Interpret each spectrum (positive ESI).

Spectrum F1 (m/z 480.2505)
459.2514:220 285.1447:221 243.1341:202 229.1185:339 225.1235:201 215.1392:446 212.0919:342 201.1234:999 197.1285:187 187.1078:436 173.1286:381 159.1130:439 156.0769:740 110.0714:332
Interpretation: Low-mass fragments fit 173.1286 C8H17N2O2+, 159.1130 C7H15N2O2+, 156.0769 C6H10N3O2+, 110.0714 C5H8N3+. Possible markers: 110.0714 (histidine immonium). It comes off at 2.2 min.

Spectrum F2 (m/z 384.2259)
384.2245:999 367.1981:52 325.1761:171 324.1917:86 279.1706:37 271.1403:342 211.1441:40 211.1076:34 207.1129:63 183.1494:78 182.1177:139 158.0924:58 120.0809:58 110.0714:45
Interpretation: Tentative formulas, best first: C17H30N5O5+ (score 0.66, explains 90%). If right, neutral C17H29N5O5, [M+H]+. Assuming C17H30N5O5+: fragments: 367.1981 C17H27N4O5+, 325.1761 C16H25N2O5+, 324.1917 C16H26N3O4+, 279.1706 C15H23N2O3+, 271.1403 C11H19N4O4+, 211.1441 C11H19N2O2+, 211.1076 C10H15N2O3+, 207.1129 C11H15N2O2+, 183.1494 C10H19N2O+, 182.1177 C10H16NO2+, 158.0924 C6H12N3O2+, 110.0714 C5H8N3+. It comes off at 2.7 min.

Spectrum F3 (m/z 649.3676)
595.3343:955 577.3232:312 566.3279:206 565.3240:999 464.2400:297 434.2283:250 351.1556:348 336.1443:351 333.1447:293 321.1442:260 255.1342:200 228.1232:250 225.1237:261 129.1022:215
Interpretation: No confident match or formula. It comes off at 3.0 min.

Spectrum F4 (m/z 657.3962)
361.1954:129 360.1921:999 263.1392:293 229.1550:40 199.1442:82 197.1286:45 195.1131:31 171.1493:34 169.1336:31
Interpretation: [M+H]+ of C34H52N6O7; probably CC(C)C(N)C(=O)NC(C(=O)NC(C(=O)N1CCCC1C(=O)N1CCCC1C(=O)NC(Cc1ccccc1)C(=O)O)C(C)C)C(C)C or a near isomer. Likely class: Polypeptides. It comes off at 3.8 min.
Peak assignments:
197.1286 C10H17N2O2+
199.1442 C10H19N2O2+
229.1550 C11H21N2O3+
263.1392 C14H19N2O3+
360.1921 C19H26N3O4+
Candidates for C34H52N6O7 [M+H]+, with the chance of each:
CC(C)C(N)C(=O)NC(C(=O)NC(C(=O)N1CCCC1C(=O)N1CCCC1C(=O)NC(Cc1ccccc1)C(=O)O)C(C)C)C(C)C, p=0.72
something else, p=0.28

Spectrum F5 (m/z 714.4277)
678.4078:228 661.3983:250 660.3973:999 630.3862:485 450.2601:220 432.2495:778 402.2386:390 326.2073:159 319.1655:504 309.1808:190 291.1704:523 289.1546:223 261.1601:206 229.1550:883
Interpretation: Mass differences fit 2 H2O to 678.4078, 3 H2O to 660.3973. It comes off at 3.8 min.

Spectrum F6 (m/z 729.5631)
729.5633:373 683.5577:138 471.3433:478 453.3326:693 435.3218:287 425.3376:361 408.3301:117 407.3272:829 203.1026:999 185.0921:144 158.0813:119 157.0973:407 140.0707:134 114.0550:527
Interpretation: Tentative formulas, best first: C41H81N2O4S2+ (score 0.10, explains 100%). Mass differences fit CH2O2 to 683.5577. Low-mass fragments fit 158.0813 C7H12NO3+, 157.0973 C7H13N2O2+, 140.0707 C7H10NO2+, 114.0550 C5H8NO2+. It comes off at 8.2 min.

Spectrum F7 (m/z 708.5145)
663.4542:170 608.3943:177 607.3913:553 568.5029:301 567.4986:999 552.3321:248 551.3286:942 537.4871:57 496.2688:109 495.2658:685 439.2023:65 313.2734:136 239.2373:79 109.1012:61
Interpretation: Tentative composition C37H75NO9P+. A better scan would help confirm this. It comes off at 8.4 min.

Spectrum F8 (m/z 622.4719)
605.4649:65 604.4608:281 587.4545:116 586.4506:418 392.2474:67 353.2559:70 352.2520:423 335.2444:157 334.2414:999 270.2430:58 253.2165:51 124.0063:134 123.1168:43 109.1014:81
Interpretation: Mass differences fit H2O to 604.4608, 2 H2O to 586.4506. Low-mass fragments fit 109.1014 C8H13+. It comes off at 10.8 min.

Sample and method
Organism: Niastella sp. CF465
Mass spectrometer: Q Exactive
Medium: R2A
Material: culture supernatant
Method: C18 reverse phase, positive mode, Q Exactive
Strain: Niastella sp. CF465
Extract: methanol-water (1:1)
Dataset: Populus trees 153 microbial isolates
Keywords: Populus tree, Plant-microbiome
